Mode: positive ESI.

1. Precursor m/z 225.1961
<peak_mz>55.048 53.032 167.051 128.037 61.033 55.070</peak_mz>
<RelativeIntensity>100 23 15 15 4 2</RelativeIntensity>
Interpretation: Composition C13H25N2O+; not identified further. A better scan would help confirm this. Some main peaks are unassigned, so the spectrum may be mixed. Observed at 2.0 min.

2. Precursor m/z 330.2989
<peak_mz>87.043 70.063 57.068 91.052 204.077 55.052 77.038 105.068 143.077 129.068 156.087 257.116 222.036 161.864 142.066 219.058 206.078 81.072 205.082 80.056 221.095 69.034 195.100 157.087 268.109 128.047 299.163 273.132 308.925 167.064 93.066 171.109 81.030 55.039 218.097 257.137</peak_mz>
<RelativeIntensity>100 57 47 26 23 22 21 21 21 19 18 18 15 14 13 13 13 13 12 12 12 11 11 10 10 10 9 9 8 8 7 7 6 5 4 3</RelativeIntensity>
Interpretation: Best ion formula, uncertain: C19H40NO3+. Some main peaks are unassigned, so the spectrum may be mixed. Observed at 2.2 min.

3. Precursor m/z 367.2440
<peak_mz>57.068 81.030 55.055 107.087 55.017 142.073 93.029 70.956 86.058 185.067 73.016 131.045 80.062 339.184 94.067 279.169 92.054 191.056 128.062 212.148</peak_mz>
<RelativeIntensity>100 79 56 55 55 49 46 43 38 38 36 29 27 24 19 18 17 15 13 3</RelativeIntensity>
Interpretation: Low-mass fragments fit 57.068 C4H9+, 55.055 C4H7+, 55.017 C3H3O+. Observed at 2.2 min.

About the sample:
Organism or sample type: Antarctic bacteria
MS platform: Agilent QTOF
Medium: ISP4
Study: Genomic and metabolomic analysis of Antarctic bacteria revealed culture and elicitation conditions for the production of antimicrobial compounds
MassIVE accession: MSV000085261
